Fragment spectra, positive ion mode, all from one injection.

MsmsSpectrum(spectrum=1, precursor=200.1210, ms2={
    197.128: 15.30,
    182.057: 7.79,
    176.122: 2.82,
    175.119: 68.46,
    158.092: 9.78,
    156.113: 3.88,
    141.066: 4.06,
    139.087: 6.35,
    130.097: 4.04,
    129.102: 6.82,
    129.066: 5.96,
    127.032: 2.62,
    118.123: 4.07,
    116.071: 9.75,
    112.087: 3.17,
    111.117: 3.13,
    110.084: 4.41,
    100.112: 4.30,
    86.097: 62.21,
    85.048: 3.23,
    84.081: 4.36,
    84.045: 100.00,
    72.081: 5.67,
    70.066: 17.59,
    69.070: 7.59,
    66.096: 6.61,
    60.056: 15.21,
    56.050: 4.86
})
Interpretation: Low-mass fragments fit 86.097 C5H12N+, 72.081 C4H10N+, 70.066 C4H8N+, 69.070 C5H9+. No confident formula. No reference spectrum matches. RT 1.3 min.

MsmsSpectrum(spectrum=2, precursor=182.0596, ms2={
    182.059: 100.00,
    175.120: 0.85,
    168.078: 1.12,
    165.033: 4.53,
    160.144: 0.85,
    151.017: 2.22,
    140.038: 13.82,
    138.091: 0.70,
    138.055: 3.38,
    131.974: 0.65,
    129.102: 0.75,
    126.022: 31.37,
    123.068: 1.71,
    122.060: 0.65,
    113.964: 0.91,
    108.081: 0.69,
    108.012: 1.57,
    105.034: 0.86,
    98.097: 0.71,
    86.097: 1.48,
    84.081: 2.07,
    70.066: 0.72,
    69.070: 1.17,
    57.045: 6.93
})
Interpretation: Tentatively 2-[carbamimidoyl(methyl)amino]ethanesulfonic acid, CN(CCS(=O)(=O)O)C(=N)N (C4H11N3O3S, [M+H]+). A better scan would help confirm this. Confidence 0.70. RT 1.3 min.
Assigned peaks: 182.059 = precursor; 165.033 = C4H9N2O3S+ loss of NH3; 151.017 = C3H7N2O3S+ loss of CH5N; 140.038 = C3H10NO3S+ loss of CH2N2; 126.022 = C2H8NO3S+ loss of C2H4N2; 108.012 = C2H6NO2S+ loss of C2H6N2O; 57.045 = C2H5N2+
Candidates for C4H11N3O3S [M+H]+, with the chance of each: 2-[carbamimidoyl(methyl)amino]ethanesulfonic acid, CN(CCS(=O)(=O)O)C(=N)N (0.70); something else (0.30)

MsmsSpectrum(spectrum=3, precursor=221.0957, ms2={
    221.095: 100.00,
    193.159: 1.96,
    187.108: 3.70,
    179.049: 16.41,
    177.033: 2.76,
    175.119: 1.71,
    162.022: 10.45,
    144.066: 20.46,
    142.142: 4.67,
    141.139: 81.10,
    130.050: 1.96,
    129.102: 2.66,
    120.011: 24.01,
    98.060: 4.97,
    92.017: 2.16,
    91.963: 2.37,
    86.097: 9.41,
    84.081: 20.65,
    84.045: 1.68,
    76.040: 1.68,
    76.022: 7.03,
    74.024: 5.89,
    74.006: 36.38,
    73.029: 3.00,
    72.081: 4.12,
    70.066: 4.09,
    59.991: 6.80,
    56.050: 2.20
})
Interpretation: Tentative composition C8H17N2O3S+. Confidence 0.59. RT 1.3 min.
Assigned peaks: 221.095 = precursor; 187.108 = C8H15N2O3+ loss of H2S; 179.049 = C5H11N2O3S+ loss of C3H6; 162.022 = C5H8NO3S+ loss of C3H9N; 144.066 = C6H10NO3+ loss of C2H7NS; 141.139 = C8H17N2+ loss of SO3; 120.011 = C3H6NO2S+; 98.060 = C5H8NO+; 86.097 = C5H12N+; 84.081 = C5H10N+; 76.022 = C2H6NS+; 74.024 = C2H4NO2+; 74.006 = C2H4NS+; 72.081 = C4H10N+; 70.066 = C4H8N+; 59.991 = CH2NS+

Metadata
Source: Pavona decussata
Mass spectrometer: ThermoTM Q-ExactiveTM mass spectrometer
Preparation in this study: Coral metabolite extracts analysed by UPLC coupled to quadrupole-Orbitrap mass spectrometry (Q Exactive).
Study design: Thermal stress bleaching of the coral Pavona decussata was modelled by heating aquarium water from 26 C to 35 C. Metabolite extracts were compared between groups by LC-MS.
Material: coral
Project: Metabolomics of thermal stress-induced coral blenching
